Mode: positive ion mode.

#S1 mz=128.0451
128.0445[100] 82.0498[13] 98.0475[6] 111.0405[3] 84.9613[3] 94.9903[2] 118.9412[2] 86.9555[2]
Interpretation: Ion formula probably C4H6N3O2+. Eluted at 101 s.

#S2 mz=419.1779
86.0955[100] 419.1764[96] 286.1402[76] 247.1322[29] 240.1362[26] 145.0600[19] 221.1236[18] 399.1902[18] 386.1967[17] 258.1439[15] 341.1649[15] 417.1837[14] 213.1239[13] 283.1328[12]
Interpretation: Small ions: 145.0600 C5H9N2O3+, 86.0955 C5H12N+. Possible markers: 86.0955 (leucine or isoleucine immonium). Eluted at 126 s.

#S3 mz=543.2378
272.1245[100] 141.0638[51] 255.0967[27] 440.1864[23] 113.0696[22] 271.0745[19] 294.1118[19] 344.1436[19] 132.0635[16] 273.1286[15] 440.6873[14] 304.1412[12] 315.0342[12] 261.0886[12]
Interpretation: Possibly a dimer of the ion at 272.1245. Small ions: 113.0696 C5H9N2O+. Eluted at 116 s.

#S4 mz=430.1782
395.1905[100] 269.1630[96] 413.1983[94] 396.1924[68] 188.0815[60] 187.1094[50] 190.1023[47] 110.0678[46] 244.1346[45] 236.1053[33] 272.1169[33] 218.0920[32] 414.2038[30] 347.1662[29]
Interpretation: Unknown. Eluted at 101 s.

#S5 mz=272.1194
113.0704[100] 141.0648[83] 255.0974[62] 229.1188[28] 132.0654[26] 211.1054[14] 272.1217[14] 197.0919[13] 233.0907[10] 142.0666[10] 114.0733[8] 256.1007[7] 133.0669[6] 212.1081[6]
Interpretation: Small ions: 113.0704 C5H9N2O+. Eluted at 100 s.

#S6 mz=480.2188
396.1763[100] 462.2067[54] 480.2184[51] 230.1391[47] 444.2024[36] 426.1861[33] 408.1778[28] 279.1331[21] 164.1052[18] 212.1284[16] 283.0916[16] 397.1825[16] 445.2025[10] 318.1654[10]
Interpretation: Likely formula C19H33N3O11 ([M+H]+, ion C19H34N3O11+). Estimated probability 0.79. Eluted at 136 s.
Chance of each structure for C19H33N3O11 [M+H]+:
  0.12 CC(C)CC(NCC(=O)C(O)C(O)C(O)CO)C(=O)NC(CC(=O)O)C(=O)NC(C)C(=O)O (in silico)
  0.88 none of these
Peak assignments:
  480.2184: C19H34N3O11+ precursor
  462.2067: C19H32N3O10+ loss of H2O
  426.1861: C19H28N3O8+ loss of 3 H2O
  396.1763: C18H26N3O7+ loss of CH8O4
  318.1654: C13H24N3O6+
  230.1391: C11H20NO4+
  212.1284: C11H18NO3+

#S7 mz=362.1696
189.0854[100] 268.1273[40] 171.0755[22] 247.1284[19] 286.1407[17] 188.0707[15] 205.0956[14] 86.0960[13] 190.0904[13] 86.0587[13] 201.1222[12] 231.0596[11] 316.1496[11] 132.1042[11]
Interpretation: Small ions: 171.0755 C7H11N2O3+, 86.0960 C5H12N+, 86.0587 C4H8NO+. Eluted at 136 s.

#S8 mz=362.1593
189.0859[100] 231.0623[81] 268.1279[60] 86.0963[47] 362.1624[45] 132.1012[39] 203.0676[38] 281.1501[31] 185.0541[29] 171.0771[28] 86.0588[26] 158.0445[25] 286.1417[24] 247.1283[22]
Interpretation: Likely formula C19H23NO6 ([M+H]+, ion C19H24NO6+). Some main peaks are unassigned, so the spectrum may be mixed. Eluted at 132 s.

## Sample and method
Species: Homo sapiens
MS platform: maXis
Study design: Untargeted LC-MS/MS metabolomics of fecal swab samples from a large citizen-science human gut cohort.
Material: feces
Extract: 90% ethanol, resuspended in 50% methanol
Clinical group: unhealthy (not otherwise specified)
Title: AmericanGut3K dataset
Accession: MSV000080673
